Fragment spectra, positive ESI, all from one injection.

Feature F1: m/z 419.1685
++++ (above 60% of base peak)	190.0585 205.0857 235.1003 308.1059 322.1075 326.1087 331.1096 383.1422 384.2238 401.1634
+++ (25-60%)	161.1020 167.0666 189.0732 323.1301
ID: Best ion formula, uncertain: C22H27O8+. This scan alone may not settle the call. Some main peaks are unassigned, so the spectrum may be mixed. RT = 3.1 min

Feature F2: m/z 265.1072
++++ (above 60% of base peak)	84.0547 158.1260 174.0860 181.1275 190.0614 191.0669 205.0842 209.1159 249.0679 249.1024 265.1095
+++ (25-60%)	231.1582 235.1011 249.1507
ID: Best ion formula, uncertain: C14H17O5+. Some main peaks are unassigned, so the spectrum may be mixed. RT = 3.2 min

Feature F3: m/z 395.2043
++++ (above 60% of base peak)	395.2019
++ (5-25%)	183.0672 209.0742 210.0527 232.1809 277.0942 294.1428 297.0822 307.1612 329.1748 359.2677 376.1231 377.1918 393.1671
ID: The ion is C19H32NaO7+. This ion alone may not settle the call. RT = 3.2 min

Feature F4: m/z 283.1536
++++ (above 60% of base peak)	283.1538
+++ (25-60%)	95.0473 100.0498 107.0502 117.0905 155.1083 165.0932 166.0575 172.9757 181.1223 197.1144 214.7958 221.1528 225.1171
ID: Best ion formula, uncertain: C15H23O5+. This scan alone may not settle the call. Some main peaks are unassigned, so the spectrum may be mixed. RT = 3.3 min

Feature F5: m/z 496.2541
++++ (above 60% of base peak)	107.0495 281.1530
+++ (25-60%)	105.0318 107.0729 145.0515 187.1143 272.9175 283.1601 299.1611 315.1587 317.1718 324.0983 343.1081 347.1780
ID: Best ion formula, uncertain: C25H38NO9+. This scan alone may not settle the call. Some main peaks are unassigned, so the spectrum may be mixed. RT = 3.3 min

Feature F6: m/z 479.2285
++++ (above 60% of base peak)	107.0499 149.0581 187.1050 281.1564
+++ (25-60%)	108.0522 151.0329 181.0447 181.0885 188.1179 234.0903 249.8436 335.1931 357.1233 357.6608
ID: Best ion formula, uncertain: C25H35O9+. This ion alone may not settle the call. Some main peaks are unassigned, so the spectrum may be mixed. RT = 3.3 min

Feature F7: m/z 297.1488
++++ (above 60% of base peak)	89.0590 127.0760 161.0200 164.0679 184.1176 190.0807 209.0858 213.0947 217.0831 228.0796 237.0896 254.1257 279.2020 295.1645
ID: Best ion formula, uncertain: C19H21O3+. Some main peaks are unassigned, so the spectrum may be mixed. RT = 3.4 min

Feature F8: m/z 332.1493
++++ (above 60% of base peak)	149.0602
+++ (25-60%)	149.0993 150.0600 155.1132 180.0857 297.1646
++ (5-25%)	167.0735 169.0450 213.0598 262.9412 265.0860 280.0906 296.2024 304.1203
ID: Best ion formula, uncertain: C18H22NO5+. Some main peaks are unassigned, so the spectrum may be mixed. RT = 3.4 min

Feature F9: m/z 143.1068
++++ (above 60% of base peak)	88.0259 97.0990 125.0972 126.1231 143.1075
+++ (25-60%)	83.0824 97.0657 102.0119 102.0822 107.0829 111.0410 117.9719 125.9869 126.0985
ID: The ion is C8H15O2+. Some main peaks are unassigned, so the spectrum may be mixed. RT = 3.5 min

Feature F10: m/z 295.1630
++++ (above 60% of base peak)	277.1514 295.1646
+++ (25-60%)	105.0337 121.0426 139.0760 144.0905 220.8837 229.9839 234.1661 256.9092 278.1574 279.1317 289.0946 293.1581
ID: Losses from the precursor: H2O to 277.1514. By mass alone: 139.0760 C8H11O2+. RT = 3.5 min

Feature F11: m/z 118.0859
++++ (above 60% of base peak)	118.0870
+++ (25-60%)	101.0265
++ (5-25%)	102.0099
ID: Best ion formula, uncertain: C5H12NO2+. This scan alone may not settle the call. RT = 3.5 min

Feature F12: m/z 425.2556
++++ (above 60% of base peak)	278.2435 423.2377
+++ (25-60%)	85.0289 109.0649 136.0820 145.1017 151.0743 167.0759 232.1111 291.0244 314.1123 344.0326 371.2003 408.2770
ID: By mass alone: 145.1017 C11H13+, 109.0649 C7H9O+, 85.0289 C4H5O2+. RT = 3.6 min

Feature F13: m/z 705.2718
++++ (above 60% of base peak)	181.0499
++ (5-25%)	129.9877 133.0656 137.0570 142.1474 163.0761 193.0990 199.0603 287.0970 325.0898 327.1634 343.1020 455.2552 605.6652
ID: Unassigned. RT = 3.6 min

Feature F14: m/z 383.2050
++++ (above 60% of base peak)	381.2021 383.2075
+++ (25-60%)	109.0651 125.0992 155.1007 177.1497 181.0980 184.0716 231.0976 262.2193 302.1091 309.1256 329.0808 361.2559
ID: By mass alone: 109.0651 C7H9O+. RT = 3.6 min

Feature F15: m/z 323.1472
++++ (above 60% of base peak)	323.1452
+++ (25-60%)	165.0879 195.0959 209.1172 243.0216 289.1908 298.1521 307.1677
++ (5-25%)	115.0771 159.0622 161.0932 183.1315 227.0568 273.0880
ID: Losses from the precursor: C6H10O5 to 161.0932. RT = 3.6 min

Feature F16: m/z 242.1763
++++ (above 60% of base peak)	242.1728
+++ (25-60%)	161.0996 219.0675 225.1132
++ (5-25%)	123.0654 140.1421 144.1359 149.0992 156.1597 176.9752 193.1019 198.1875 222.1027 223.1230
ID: Unassigned. RT = 3.6 min

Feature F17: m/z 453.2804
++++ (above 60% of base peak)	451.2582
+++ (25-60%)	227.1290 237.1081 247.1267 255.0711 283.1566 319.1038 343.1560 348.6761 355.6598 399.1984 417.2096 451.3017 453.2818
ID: Unknown. RT = 3.7 min

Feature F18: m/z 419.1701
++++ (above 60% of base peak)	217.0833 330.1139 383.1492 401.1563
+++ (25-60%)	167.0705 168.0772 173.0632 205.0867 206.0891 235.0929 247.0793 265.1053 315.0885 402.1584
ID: Best ion formula, uncertain: C22H27O8+. This scan alone may not settle the call. RT = 3.8 min

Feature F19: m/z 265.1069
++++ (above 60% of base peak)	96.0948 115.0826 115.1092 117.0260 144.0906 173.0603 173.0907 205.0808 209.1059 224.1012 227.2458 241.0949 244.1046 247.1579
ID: Best ion formula, uncertain: C14H17O5+. This scan alone may not settle the call. Some main peaks are unassigned, so the spectrum may be mixed. RT = 3.8 min

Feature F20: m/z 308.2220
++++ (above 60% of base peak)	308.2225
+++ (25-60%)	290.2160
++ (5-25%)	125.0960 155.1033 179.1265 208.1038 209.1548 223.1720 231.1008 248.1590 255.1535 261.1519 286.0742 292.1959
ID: Best ion formula, uncertain: C18H30NO3+. RT = 3.8 min

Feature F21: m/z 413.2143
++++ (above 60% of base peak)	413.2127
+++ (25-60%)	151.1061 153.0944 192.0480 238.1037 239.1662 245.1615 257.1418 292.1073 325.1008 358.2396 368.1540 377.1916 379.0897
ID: Best ion formula, uncertain: C19H34NaO8+. This ion alone may not settle the call. Some main peaks are unassigned, so the spectrum may be mixed. RT = 4.0 min

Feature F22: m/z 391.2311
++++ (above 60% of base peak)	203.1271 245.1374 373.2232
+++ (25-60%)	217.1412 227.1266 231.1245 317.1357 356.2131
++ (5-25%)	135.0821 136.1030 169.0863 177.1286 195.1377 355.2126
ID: Best ion formula, uncertain: C19H35O8+. This scan alone may not settle the call. Some main peaks are unassigned, so the spectrum may be mixed. RT = 4.1 min

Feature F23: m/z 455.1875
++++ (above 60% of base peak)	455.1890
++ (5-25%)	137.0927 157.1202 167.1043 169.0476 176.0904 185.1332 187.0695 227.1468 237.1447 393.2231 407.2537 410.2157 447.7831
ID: Best ion formula, uncertain: C20H32NaO10+. This ion alone may not settle the call. RT = 4.1 min

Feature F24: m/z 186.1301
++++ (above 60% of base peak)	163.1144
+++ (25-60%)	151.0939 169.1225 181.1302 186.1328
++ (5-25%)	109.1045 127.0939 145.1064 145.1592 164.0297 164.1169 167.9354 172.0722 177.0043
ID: Losses from the precursor: H2O + NH3 to 151.0939. RT = 4.1 min

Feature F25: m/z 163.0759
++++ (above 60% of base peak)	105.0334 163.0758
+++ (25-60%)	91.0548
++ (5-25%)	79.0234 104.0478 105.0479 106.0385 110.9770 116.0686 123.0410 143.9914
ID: Ion C10H11O2+, likely [M+H]+ of C10H10O2; structure open. RT = 4.2 min

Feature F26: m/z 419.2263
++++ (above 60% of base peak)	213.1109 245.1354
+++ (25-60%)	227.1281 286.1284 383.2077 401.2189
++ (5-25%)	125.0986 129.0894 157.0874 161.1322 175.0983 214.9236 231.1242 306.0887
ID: Best ion formula, uncertain: C20H35O9+. This scan alone may not settle the call. RT = 4.2 min

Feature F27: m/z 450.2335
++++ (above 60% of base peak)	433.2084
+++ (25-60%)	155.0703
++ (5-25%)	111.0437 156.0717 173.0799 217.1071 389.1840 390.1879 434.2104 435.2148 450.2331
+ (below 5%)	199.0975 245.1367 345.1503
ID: Likely 1,4,7,14,17,20-hexaoxacyclohexacosane-8,13,21,26-tetrone, O=C1CCCCC(=O)OCCOCCOC(=O)CCCCC(=O)OCCOCCO1 (C20H32O10, [M+NH4]+). (p = 0.72). RT = 4.2 min.
Peak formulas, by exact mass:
m/z 450.2331 C20H36NO10+ precursor
m/z 433.2084 C20H33O10+ (NH3 lost)
m/z 217.1071 C10H17O5+
m/z 173.0799 C8H13O4+
m/z 155.0703 C8H11O3+
m/z 111.0437 C6H7O2+
Structure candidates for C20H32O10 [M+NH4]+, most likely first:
1,4,7,14,17,20-hexaoxacyclohexacosane-8,13,21,26-tetrone, O=C1CCCCC(=O)OCCOCCOC(=O)CCCCC(=O)OCCOCCO1 0.72
none of these 0.28

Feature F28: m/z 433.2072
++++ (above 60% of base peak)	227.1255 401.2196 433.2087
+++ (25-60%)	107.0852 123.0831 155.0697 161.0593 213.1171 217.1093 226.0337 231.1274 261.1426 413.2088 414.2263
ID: The ion is C20H33O10+. This scan alone may not settle the call. Some main peaks are unassigned, so the spectrum may be mixed. RT = 4.3 min

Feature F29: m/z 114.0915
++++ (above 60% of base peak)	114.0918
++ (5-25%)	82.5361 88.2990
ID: Best ion formula, uncertain: C6H12NO+. This scan alone may not settle the call. RT = 4.3 min

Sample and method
Organism or sample type: Homo sapiens
Mass spectrometer: maXis
Extract: ethanol-water (1:1)
Method: C18 reverse phase, ESI positive, maXis
Clinical group: healthy
Material: skin swab
Study: Metabolites of psoriasis vs healthy skin Pilot study
